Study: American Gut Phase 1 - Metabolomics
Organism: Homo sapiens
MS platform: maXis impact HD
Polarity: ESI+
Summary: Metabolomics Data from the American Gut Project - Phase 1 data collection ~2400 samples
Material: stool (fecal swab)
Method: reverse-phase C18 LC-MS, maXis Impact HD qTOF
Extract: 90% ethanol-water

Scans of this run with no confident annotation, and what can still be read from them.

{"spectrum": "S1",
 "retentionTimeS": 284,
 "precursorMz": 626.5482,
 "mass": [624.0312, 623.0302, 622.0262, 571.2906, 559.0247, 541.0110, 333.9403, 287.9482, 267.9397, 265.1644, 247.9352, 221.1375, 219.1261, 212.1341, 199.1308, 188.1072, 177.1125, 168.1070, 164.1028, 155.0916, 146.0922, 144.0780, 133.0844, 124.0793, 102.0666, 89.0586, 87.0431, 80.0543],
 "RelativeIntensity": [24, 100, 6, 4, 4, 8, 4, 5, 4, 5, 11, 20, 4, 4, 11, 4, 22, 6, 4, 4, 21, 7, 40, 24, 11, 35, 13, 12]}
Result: By mass alone: 89.0586 C4H9O2+, 87.0431 C4H7O2+.

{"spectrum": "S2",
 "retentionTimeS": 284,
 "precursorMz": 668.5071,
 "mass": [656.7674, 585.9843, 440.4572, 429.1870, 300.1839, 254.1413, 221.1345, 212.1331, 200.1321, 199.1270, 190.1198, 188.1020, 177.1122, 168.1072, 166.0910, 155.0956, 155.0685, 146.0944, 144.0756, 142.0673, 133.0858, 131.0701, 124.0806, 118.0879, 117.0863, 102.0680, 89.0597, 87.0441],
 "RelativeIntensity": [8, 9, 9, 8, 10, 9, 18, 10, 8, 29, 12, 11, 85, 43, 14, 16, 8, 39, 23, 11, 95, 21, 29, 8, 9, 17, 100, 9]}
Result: By mass alone: 144.0756 C5H10N3O2+, 89.0597 C4H9O2+, 87.0441 C4H7O2+.

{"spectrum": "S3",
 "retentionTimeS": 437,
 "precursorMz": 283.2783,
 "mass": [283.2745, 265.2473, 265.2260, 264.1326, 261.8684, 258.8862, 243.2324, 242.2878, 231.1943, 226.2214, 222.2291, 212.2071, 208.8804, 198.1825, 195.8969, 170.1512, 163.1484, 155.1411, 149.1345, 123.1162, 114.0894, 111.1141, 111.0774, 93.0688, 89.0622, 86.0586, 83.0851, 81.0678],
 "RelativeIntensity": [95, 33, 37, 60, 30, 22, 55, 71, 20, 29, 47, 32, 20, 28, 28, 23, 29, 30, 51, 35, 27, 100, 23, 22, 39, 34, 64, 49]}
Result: By mass alone: 83.0851 C6H11+.

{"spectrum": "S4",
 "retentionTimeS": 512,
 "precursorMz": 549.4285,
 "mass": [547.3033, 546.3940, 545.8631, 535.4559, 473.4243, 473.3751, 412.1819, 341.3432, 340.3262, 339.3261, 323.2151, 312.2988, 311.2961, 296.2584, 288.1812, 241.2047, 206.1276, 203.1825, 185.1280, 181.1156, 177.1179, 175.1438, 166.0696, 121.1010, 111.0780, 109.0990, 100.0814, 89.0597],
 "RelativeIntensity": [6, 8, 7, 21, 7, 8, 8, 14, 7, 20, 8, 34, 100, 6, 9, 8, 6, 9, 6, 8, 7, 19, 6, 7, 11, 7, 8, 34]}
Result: By mass alone: 121.1010 C9H13+, 89.0597 C4H9O2+.
